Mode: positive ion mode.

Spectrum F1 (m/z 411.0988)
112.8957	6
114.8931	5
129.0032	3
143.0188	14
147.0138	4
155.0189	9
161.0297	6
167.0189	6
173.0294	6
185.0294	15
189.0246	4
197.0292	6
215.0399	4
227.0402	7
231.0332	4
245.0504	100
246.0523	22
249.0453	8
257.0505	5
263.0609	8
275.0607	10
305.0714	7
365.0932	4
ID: Tentative formulas, best first: C12H19N4O12+ (89% of fragment height). Retention 0.3 min.

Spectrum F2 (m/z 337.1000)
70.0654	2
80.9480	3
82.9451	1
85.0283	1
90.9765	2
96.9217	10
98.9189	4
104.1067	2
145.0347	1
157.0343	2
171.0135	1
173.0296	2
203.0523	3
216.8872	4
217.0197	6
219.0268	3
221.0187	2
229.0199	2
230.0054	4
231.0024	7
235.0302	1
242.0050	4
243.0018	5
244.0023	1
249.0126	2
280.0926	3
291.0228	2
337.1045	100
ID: Small ions: 104.1067 C5H14NO+, 85.0283 C4H5O2+, 70.0654 C4H8N+. Possible markers: 104.1067 (choline), 70.0654 (proline immonium). Retention 0.3 min.

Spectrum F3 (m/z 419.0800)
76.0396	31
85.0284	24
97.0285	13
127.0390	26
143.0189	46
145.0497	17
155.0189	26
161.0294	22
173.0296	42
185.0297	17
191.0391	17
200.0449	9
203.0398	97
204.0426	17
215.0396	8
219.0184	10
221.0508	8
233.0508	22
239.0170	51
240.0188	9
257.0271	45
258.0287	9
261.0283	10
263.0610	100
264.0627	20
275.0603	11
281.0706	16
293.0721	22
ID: Precursor loses C6H10O5 to 257.0271, C6H12O6 to 239.0170. Small ions: 85.0284 C4H5O2+, 76.0396 C2H6NO2+. Retention 0.3 min.

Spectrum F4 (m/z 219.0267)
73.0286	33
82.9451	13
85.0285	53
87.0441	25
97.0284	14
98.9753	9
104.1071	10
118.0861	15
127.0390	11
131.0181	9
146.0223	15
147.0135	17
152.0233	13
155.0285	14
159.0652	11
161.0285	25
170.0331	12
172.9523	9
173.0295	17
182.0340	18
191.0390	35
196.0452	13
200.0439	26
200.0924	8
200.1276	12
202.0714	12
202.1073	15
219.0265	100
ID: Best ion formula, uncertain: C6H12KO6+. A better scan would help confirm this. Retention 0.3 min.

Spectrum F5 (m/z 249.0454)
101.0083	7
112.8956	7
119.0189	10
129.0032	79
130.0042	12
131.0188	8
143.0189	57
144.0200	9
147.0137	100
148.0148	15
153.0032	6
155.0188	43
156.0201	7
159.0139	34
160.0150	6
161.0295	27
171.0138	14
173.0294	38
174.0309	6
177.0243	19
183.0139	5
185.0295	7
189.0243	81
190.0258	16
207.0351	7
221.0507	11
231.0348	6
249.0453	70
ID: Precursor loses CO to 221.0507, C2H4O2 to 189.0243. Retention 0.3 min.

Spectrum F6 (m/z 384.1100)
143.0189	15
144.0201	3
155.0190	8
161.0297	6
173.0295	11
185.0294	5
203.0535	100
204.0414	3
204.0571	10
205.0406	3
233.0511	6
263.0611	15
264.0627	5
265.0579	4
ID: Tentative formulas, best first: C17H22NO7S+ (94% of fragment height). Retention 0.3 min.

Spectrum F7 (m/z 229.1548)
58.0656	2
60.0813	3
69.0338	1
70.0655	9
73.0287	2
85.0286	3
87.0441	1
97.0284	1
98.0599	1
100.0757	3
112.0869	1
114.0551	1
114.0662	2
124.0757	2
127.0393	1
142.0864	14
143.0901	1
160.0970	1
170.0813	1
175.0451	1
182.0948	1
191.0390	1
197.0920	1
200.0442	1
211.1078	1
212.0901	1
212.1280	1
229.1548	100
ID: Tentatively Tmap, CC(C(=O)N1CCCC1C(=O)[O-])[N+](C)(C)C (C11H21N2O3, [M]+). Retention 0.3 min.
Annotated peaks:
58.0656: C3H8N+
60.0813: C3H10N+
69.0338: C4H5O+
70.0655: C4H8N+
73.0287: C3H5O2+
85.0286: C4H5O2+
87.0441: C4H7O2+
97.0284: C5H5O2+
98.0599: C5H8NO+
100.0757: C5H10NO+
114.0551: C5H8NO2+
124.0757: C7H10NO+
127.0393: C6H7O3+
142.0864: C7H12NO2+ loss of C4H9NO
160.0970: C7H14NO3+ loss of C4H7N
170.0813: C8H12NO3+ loss of C3H9N
212.1280: C11H18NO3+ loss of NH3
229.1548: precursor
Chance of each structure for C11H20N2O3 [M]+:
Tmap, CC(C(=O)N1CCCC1C(=O)[O-])[N+](C)(C)C 66%
something else 34%

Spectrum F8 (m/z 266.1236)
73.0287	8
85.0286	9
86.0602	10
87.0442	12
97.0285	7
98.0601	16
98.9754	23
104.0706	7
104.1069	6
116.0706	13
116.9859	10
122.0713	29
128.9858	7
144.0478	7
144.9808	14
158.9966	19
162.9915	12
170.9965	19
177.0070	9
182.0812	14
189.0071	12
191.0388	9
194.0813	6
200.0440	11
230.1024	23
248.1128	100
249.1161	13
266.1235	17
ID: Best ion formula, uncertain: C10H20NO7+. A better scan would help confirm this. Retention 0.3 min.
Annotated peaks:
73.0287: C3H5O2+
85.0286: C4H5O2+
86.0602: C4H8NO+
87.0442: C4H7O2+
97.0285: C5H5O2+
98.0601: C5H8NO+
104.0706: C4H10NO2+
104.1069: C5H14NO+
116.0706: C5H10NO2+
182.0812: C9H12NO3+ loss of CH8O4
194.0813: C10H12NO3+ loss of H8O4
230.1024: C10H16NO5+ loss of 2 H2O
248.1128: C10H18NO6+ loss of H2O
266.1235: precursor

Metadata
Organism or sample type: Homo sapiens
MS platform: Q Exactive
Material: oral cavity swab
Method: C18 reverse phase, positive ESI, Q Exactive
Time: day 4
Extract: ethanol-water (9:1)
MassIVE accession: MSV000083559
